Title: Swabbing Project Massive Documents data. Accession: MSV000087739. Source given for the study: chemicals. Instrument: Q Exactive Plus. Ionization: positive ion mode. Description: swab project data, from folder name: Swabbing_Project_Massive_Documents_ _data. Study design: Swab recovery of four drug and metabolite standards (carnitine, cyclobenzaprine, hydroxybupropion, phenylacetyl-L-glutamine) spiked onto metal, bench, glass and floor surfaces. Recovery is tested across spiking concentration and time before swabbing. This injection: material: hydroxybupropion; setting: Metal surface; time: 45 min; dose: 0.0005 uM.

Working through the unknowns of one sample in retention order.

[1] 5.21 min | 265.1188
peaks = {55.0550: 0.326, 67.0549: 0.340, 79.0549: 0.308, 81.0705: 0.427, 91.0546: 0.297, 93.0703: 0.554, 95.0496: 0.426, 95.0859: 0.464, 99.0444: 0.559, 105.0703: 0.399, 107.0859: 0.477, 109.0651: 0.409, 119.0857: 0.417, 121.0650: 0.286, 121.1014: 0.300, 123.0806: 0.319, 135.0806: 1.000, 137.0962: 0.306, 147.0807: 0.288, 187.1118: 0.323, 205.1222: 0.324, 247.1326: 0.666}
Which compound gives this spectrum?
[M+H]+ of C13H16N2O4, probably Phenylacetylglutamine, NC(=O)CCC(NC(=O)Cc1ccccc1)C(=O)O. Class: Carboxylic acids and derivatives. A better scan would help confirm this. (p = 0.75).
Fragment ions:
  55.0550: C4H7+
  67.0549: C5H7+
  79.0549: C6H7+ (piece *c1ccccc1)
  81.0705: C6H9+
  91.0546: C7H7+ benzyl/tropylium
  93.0703: C7H9+ (piece *Cc1ccccc1)
  95.0496: C6H7O+
  95.0859: C7H11+
  99.0444: C5H7O2+
  105.0703: C8H9+
  107.0859: C8H11+
  109.0651: C7H9O+
  119.0857: C9H11+
  121.0650: C8H9O+ (piece *C(=O)Cc1ccccc1)
  123.0806: C8H11O+
  135.0806: C9H11O+
  137.0962: C9H13O+
  147.0807: C10H11O+
Structure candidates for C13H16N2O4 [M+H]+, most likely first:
  Phenylacetylglutamine, NC(=O)CCC(NC(=O)Cc1ccccc1)C(=O)O 0.75
  not listed 0.25

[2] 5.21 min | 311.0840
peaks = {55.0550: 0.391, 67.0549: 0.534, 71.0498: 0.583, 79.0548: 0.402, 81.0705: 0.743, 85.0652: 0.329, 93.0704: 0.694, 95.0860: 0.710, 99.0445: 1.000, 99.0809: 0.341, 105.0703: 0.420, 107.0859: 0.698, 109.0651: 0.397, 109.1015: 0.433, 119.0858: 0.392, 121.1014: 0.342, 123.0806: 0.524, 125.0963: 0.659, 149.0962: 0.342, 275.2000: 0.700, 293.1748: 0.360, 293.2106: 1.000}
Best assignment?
By mass alone: 119.0858 C9H11+, 109.1015 C8H13+, 107.0859 C8H11+, 105.0703 C8H9+, 95.0860 C7H11+, 93.0704 C7H9+, 81.0705 C6H9+, 79.0548 C6H7+, 71.0498 C4H7O+, 67.0549 C5H7+, 55.0550 C4H7+. No formula scored well. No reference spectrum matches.

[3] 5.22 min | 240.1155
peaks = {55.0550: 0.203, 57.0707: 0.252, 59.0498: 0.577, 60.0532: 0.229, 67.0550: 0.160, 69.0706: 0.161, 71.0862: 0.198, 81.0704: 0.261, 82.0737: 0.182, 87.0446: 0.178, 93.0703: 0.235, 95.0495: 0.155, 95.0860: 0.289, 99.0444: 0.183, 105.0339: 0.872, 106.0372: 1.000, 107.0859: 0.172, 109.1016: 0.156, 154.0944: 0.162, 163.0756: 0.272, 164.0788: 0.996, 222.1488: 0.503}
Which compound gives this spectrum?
Tentative composition C13H19ClNO+. Class: Benzene and substituted derivatives. A better scan would help confirm this. (p = 0.69).
Fragment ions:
  55.0550: C4H7+
  57.0707: C4H9+
  59.0498: C3H7O+
  67.0550: C5H7+
  69.0706: C5H9+
  71.0862: C5H11+
  81.0704: C6H9+
  93.0703: C7H9+
  95.0495: C6H7O+
  95.0860: C7H11+
  105.0339: C7H5O+
  107.0859: C8H11+
  109.1016: C8H13+

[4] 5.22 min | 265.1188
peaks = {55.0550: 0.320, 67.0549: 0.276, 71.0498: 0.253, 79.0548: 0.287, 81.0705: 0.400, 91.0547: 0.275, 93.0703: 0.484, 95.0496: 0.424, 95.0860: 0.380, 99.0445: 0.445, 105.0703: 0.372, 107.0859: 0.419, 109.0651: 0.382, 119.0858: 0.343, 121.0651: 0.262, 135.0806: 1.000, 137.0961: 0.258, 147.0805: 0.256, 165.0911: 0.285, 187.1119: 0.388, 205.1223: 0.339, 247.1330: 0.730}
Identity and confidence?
[M+H]+ of C13H16N2O4, probably Phenylacetylglutamine, NC(=O)CCC(NC(=O)Cc1ccccc1)C(=O)O. Class: Carboxylic acids and derivatives. A better scan would help confirm this. (p = 0.75).
Fragment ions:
  55.0550: C4H7+
  67.0549: C5H7+
  71.0498: C4H7O+
  79.0548: C6H7+ (piece *c1ccccc1)
  81.0705: C6H9+
  91.0547: C7H7+ benzyl/tropylium
  93.0703: C7H9+ (piece *Cc1ccccc1)
  95.0496: C6H7O+
  95.0860: C7H11+
  99.0445: C5H7O2+
  105.0703: C8H9+
  107.0859: C8H11+
  109.0651: C7H9O+
  119.0858: C9H11+
  121.0651: C8H9O+ (piece *C(=O)Cc1ccccc1)
  135.0806: C9H11O+
  137.0961: C9H13O+
  147.0805: C10H11O+
  165.0911: C10H13O2+
Structure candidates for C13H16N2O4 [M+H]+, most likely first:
  Phenylacetylglutamine, NC(=O)CCC(NC(=O)Cc1ccccc1)C(=O)O 0.75
  not listed 0.25

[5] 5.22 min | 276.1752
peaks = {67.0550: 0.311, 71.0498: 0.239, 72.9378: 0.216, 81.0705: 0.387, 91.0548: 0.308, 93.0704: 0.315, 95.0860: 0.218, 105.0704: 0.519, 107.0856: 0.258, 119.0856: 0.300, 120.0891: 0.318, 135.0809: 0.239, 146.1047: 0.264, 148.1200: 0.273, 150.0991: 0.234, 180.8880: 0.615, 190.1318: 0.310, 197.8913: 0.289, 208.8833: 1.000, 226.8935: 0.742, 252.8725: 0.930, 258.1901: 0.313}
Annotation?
Tentative composition C20H22N+. A better scan would help confirm this.

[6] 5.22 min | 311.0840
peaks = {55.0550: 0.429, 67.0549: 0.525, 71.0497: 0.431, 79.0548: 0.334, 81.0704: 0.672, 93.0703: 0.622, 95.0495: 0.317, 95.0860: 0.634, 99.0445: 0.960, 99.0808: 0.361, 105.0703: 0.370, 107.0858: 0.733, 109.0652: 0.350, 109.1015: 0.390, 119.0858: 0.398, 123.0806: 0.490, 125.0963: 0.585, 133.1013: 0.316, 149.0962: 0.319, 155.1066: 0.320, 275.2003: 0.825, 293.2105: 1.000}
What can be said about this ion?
By mass alone: 119.0858 C9H11+, 109.1015 C8H13+, 107.0858 C8H11+, 105.0703 C8H9+, 95.0860 C7H11+, 93.0703 C7H9+, 81.0704 C6H9+, 79.0548 C6H7+, 71.0497 C4H7O+, 67.0549 C5H7+, 55.0550 C4H7+. No formula scored well. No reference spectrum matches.

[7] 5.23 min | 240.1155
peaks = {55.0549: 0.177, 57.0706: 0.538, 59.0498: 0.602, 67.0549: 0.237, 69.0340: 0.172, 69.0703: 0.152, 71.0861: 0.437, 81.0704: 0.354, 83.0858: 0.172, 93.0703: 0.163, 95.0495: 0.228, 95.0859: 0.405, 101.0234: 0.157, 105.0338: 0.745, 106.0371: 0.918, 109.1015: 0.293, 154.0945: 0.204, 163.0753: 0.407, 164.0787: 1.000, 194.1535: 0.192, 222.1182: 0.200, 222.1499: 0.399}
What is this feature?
Tentative composition C13H19ClNO+. Class: Benzene and substituted derivatives. A better scan would help confirm this. (p = 0.69).
Fragment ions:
  55.0549: C4H7+
  57.0706: C4H9+
  59.0498: C3H7O+
  67.0549: C5H7+
  69.0340: C4H5O+
  69.0703: C5H9+
  71.0861: C5H11+
  81.0704: C6H9+
  83.0858: C6H11+
  93.0703: C7H9+
  95.0495: C6H7O+
  95.0859: C7H11+
  105.0338: C7H5O+
  109.1015: C8H13+

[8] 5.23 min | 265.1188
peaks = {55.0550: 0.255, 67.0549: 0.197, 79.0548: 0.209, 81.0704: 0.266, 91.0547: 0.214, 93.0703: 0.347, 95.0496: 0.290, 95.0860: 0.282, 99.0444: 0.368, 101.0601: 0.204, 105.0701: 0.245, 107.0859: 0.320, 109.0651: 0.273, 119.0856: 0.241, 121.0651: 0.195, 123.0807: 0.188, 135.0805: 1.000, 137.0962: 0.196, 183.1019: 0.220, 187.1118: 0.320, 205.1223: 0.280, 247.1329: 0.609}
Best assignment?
[M+H]+ of C13H16N2O4, probably Phenylacetylglutamine, NC(=O)CCC(NC(=O)Cc1ccccc1)C(=O)O. A better scan would help confirm this. (p = 0.75).
Fragment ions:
  55.0550: C4H7+
  67.0549: C5H7+
  79.0548: C6H7+ (piece *c1ccccc1)
  81.0704: C6H9+
  91.0547: C7H7+ benzyl/tropylium
  93.0703: C7H9+ (piece *Cc1ccccc1)
  95.0496: C6H7O+
  95.0860: C7H11+
  99.0444: C5H7O2+
  101.0601: C5H9O2+
  105.0701: C8H9+
  107.0859: C8H11+
  109.0651: C7H9O+
  119.0856: C9H11+
  121.0651: C8H9O+ (piece *C(=O)Cc1ccccc1)
  123.0807: C8H11O+
  135.0805: C9H11O+
  137.0962: C9H13O+
  183.1019: C10H15O3+ (loss of C3H2N2O)
Structure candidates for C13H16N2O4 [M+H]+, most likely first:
  Phenylacetylglutamine, NC(=O)CCC(NC(=O)Cc1ccccc1)C(=O)O 0.75
  not listed 0.25
